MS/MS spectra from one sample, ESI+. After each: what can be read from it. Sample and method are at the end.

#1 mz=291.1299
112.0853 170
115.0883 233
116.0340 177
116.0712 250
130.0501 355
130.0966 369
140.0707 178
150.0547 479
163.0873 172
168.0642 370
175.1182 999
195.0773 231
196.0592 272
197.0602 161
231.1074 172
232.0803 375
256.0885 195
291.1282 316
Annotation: Losses from the precursor: C2H4O2 to 231.1074. Low-mass fragments fit 130.0966 C5H12N3O+, 130.0501 C5H8NO3+, 116.0712 C5H10NO2+, 116.0340 C4H6NO3+. Formula: undetermined. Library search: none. It comes off at 0.4 min.

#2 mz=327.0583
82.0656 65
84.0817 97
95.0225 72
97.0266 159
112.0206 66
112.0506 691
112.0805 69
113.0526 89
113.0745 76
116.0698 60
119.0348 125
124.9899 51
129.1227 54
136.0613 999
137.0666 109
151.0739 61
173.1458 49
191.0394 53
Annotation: Low-mass fragments fit 116.0698 C5H10NO2+, 84.0817 C5H10N+, 82.0656 C5H8N+. Formula: undetermined. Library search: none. It comes off at 0.9 min.

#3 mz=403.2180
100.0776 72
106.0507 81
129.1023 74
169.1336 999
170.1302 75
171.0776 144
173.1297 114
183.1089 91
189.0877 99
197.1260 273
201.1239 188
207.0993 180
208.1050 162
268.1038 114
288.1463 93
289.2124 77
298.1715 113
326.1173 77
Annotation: Best ion formula, uncertain: C17H31N4O7+. Confidence 0.64. It comes off at 1.0 min.
Structure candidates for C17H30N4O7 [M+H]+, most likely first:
  0.11 CC(C)C(NC(=O)C1CCCN1)C(=O)NC(C(=O)NC(CO)C(=O)O)C(C)O (in silico)
  0.03 CC(C)C(NC(=O)C1CCCN1)C(=O)NC(CO)C(=O)NC(C(=O)O)C(C)O (in silico)
  0.86 something else
Fragment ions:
  m/z 106.0507 C3H8NO3+
  m/z 129.1023 C6H13N2O+
  m/z 169.1336 C9H17N2O+
  m/z 183.1089 C4H15N4O4+
  m/z 189.0877 C7H13N2O4+
  m/z 201.1239 C9H17N2O3+
  m/z 207.0993 C10H13N3O2+•
  m/z 268.1038 C12H16N2O5+•
  m/z 289.2124 C14H29N2O4+

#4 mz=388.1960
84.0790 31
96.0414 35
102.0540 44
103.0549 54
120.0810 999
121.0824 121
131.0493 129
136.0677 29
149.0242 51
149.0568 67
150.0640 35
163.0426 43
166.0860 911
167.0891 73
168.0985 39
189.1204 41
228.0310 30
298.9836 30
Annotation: Low-mass fragments fit 120.0810 C8H10N+, 103.0549 C8H7+. Formula: undetermined. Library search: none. It comes off at 1.2 min.

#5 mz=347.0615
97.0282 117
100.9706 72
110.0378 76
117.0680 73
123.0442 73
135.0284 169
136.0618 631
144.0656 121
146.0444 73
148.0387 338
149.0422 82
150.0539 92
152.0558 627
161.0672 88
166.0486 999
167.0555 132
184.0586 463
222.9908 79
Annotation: Ranked ion formulas (unconfirmed): C10H17N2NaO8P+ 0.79; C14H11N4O7+ 0.15. If right, neutral C10H17N2O8P, [M+Na]+. Assuming C10H17N2NaO8P+: fragment formulas: 184.0586 C6H11NNaO4+, 166.0486 C8H8NO3+, 161.0672 C7H10N2NaO+, 152.0558 C4H10NO5+, 150.0539 C8H8NO2+, 148.0387 C8H6NO2+, 146.0444 C5H8NO4+, 144.0656 C6H10NO3+, 123.0442 C7H7O2+, 97.0282 C5H5O2+. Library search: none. It comes off at 1.3 min.

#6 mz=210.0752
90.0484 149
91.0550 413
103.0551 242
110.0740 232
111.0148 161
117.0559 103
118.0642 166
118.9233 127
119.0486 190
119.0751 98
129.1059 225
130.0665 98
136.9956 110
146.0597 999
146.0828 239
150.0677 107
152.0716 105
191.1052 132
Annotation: Best ion formula, uncertain: C10H12NO4+. Confidence 0.87. It comes off at 1.6 min.
Fragment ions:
  m/z 91.0550 C7H7+
  m/z 103.0551 C8H7+
  m/z 118.0642 C8H8N+ (loss of C2H4O4)
  m/z 119.0486 C8H7O+ (loss of C2H5NO3)
  m/z 146.0597 C9H8NO+ (loss of CH2O2 + H2O)
  m/z 150.0677 C9H10O2+•

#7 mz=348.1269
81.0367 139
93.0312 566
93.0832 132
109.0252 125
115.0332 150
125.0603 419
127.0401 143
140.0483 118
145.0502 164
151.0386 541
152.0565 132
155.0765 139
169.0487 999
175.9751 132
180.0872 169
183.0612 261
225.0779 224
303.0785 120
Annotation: Best ion formula, uncertain: C14H22NO9+. A better scan would help confirm this. It comes off at 3.3 min.

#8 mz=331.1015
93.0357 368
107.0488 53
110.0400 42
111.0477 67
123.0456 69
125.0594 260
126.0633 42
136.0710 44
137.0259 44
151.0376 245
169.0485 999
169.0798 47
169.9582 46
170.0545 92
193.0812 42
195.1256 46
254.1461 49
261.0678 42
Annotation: Ion C14H19O9+, likely [M+H]+ of C14H18O9; structure open. Confidence 0.82. It comes off at 3.4 min.
Fragment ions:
  m/z 107.0488 C7H7O+
  m/z 125.0594 C7H9O2+
  m/z 169.0485 C8H9O4+

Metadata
Source: Solanum tuberosum
Mass spectrometer: maXis Impact
Preparation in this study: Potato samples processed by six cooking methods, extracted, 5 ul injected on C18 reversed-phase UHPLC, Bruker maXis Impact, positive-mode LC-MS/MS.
Strain: All Blue
Method: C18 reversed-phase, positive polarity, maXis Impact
Flesh color: Purple
Treatment: Microwaved
Material: potato tuber
Study: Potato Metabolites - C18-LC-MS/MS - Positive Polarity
